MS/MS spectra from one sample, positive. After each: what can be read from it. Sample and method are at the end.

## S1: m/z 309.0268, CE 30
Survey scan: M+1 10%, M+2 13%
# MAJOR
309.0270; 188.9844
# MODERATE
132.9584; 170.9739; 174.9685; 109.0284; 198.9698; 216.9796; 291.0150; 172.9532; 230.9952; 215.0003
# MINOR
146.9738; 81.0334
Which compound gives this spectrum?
Neutral losses: C6H10O5 to 146.9738. Small ions: 109.0284 C6H5O2+, 81.0334 C5H5O+. Eluted at 9 s.

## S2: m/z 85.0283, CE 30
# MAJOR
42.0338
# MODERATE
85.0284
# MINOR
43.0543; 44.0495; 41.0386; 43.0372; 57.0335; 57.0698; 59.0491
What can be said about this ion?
Not annotated. The spectrum may be mixed. Eluted at 9 s.

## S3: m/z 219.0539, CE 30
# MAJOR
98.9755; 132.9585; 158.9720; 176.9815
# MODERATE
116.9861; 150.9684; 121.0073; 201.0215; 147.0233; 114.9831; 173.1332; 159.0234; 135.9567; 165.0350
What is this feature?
Unassigned. The spectrum may be mixed. Eluted at 10 s.

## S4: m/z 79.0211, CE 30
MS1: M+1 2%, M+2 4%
# MAJOR
79.0211 [precursor]
# MINOR
63.9977; 61.0106 [C2H5S+]; 70.0126; 56.9649; 62.0185
What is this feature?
[M+H]+ of C2H6OS, probably Dimethyl sulfoxide, C[S+](C)[O-]. Class: Sulfoxides. Eluted at 10 s.
Chance of each structure for C2H6OS [M+H]+: 85% Dimethyl sulfoxide, C[S+](C)[O-]; 10% 2-Mercaptoethanol, OCCS; 5% something else

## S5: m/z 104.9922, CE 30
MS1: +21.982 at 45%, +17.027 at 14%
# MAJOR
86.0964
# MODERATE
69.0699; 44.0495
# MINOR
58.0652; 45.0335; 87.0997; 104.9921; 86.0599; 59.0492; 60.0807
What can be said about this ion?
Not annotated. Eluted at 10 s.

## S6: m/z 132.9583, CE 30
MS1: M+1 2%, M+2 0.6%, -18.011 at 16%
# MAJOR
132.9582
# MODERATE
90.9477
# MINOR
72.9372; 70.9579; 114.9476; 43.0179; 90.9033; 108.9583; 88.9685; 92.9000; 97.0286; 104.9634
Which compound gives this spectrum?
Likely inorganic or metal-containing ion. Eluted at 11 s.

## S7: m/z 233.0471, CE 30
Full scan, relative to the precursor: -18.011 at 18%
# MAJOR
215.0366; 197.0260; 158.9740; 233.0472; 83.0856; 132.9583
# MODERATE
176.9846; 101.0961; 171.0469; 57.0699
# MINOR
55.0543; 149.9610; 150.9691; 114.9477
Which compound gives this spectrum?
Neutral losses: H2O to 215.0366, 2 H2O to 197.0260, C4H8 to 176.9846. Small ions: 83.0856 C6H11+, 57.0699 C4H9+, 55.0543 C4H7+. Eluted at 12 s.

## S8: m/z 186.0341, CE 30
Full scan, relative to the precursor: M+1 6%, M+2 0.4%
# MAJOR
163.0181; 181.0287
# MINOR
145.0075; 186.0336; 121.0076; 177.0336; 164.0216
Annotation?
Likely metal adduct ion. Eluted at 12 s.

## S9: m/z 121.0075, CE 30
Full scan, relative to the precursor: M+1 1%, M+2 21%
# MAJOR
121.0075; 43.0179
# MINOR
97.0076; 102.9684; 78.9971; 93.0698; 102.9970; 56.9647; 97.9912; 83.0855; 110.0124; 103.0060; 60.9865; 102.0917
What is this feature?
Small ions: 43.0179 C2H3O+. Eluted at 13 s.

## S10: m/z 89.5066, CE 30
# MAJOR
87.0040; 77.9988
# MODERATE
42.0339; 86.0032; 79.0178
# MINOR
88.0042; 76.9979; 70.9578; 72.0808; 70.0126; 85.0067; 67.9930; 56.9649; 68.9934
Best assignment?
Unknown. Eluted at 13 s.

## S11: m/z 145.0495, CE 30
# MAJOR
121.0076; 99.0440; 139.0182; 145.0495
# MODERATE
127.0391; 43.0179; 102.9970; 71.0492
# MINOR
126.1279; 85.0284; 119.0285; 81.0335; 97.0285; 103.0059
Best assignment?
Ion formula C6H9O4+; adduct and structure open. The spectrum may be mixed. Eluted at 14 s.

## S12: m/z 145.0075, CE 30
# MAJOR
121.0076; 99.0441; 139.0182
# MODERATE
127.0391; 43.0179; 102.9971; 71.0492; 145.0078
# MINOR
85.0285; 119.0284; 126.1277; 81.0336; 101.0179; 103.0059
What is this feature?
Likely metal adduct ion. The spectrum may be mixed. Eluted at 15 s.

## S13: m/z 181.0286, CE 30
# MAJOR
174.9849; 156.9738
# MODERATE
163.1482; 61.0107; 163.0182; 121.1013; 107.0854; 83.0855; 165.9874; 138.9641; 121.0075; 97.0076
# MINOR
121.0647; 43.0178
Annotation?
Small ions: 43.0178 C2H3O+. The spectrum may be mixed. Eluted at 15 s.

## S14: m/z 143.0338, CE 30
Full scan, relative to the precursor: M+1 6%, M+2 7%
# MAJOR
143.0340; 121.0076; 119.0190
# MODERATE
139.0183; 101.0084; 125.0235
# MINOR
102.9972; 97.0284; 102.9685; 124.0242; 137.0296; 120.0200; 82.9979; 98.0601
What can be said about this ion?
Ion formula probably C6H7O4+. Some main peaks are unassigned, so the spectrum may be mixed. Eluted at 15 s.

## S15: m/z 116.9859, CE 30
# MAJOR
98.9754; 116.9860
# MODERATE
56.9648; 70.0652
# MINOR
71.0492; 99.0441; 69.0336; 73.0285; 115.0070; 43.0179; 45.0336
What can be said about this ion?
Likely calcium adduct ion: CaC3H4NNa+. The spectrum may be mixed. Eluted at 15 s.

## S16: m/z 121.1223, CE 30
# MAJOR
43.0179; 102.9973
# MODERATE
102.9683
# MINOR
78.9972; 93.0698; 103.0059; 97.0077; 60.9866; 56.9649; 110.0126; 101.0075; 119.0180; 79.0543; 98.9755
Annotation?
Unassigned. The spectrum may be mixed. Eluted at 16 s.

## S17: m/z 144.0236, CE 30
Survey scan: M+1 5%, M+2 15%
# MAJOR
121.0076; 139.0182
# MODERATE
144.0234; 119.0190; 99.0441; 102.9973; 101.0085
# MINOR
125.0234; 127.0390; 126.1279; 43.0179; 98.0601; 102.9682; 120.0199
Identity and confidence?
Small ions: 99.0441 C5H7O2+, 43.0179 C2H3O+. Eluted at 16 s.

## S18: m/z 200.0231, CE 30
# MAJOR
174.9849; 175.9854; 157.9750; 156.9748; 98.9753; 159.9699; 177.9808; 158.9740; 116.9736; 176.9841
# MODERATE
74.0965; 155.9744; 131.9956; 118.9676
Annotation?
Likely inorganic or metal-containing ion. The spectrum may be mixed. Eluted at 16 s.

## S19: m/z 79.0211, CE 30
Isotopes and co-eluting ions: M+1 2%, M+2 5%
# MAJOR
79.0211 [precursor]
# MINOR
63.9978; 61.0107 [C2H5S+]; 70.0126; 58.5046; 56.9649; 62.0185
What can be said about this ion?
[M+H]+ of C2H6OS, probably Dimethyl sulfoxide, C[S+](C)[O-]. Eluted at 16 s.
Chance of each structure for C2H6OS [M+H]+: 85% Dimethyl sulfoxide, C[S+](C)[O-]; 10% 2-Mercaptoethanol, OCCS; 5% something else

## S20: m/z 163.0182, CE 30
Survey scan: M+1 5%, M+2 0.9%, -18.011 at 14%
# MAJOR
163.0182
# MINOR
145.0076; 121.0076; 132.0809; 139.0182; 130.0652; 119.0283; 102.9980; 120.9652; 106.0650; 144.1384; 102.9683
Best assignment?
Neutral losses: H2O to 145.0076, C2H2O to 121.0076, CO2 to 119.0283, C2H4O2 to 102.9980. Eluted at 17 s.

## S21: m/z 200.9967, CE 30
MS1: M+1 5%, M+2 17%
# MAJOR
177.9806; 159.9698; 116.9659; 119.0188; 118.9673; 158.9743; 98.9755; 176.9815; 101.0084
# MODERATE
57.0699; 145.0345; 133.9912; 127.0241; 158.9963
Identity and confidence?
Not annotated. Eluted at 17 s.

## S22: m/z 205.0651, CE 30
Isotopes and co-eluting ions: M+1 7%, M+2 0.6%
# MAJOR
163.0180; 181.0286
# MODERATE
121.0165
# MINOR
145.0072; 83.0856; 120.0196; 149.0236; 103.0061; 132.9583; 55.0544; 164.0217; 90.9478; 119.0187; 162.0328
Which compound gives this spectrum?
Likely metal adduct ion. Eluted at 17 s.

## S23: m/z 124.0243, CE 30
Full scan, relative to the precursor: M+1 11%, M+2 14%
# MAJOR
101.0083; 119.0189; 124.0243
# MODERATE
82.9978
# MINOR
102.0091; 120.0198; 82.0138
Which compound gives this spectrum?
Likely magnesium adduct ion: MgC4H6NO2+. Eluted at 18 s.

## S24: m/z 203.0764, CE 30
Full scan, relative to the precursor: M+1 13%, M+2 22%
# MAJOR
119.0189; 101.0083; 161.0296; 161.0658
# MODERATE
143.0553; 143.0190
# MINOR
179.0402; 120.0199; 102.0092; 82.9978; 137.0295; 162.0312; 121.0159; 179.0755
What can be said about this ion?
Likely magnesium adduct ion: MgC7H15O5+. Eluted at 18 s.

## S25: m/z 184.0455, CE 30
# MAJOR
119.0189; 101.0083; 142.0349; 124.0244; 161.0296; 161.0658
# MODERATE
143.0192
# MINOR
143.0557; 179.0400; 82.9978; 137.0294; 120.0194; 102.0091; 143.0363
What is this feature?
Likely magnesium adduct ion: MgC6H10NO4+. The spectrum may be mixed. Eluted at 18 s.

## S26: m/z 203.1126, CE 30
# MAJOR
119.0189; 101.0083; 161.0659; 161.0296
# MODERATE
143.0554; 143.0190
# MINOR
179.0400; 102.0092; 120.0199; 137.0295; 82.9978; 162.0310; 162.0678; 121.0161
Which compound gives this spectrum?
Likely magnesium adduct ion: MgC8H19O4+. The spectrum may be mixed. Eluted at 18 s.

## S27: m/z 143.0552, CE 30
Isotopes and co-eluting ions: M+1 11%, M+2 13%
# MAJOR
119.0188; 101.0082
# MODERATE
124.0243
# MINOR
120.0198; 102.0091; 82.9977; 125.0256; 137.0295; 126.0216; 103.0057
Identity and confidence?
Likely magnesium adduct ion: MgC5H11O3+. Eluted at 18 s.

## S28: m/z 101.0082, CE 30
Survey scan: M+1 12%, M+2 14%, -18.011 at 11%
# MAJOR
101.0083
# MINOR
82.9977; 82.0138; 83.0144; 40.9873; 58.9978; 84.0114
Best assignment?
Likely magnesium adduct ion: MgC2H5O3+. Eluted at 18 s.

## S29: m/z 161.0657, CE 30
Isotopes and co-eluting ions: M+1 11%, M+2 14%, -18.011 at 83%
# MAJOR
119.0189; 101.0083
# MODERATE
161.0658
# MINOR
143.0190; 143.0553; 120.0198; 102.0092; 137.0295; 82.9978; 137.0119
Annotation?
Likely magnesium adduct ion: MgC5H13O4+. Eluted at 19 s.

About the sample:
Organism: Medicago sativa (alfalfa silage)
Instrument: Thermo Orbitrap Exploris 120
Sample: material: alfalfa silage; treatment: no inoculation (water spray control); method: positive mode; sample source: CK Silage; chromatography: Reversed phase; Phenomenex Kinetex HILIC (50 x 2.1 mm, 2.6 μm); factor: No inoculation
Study: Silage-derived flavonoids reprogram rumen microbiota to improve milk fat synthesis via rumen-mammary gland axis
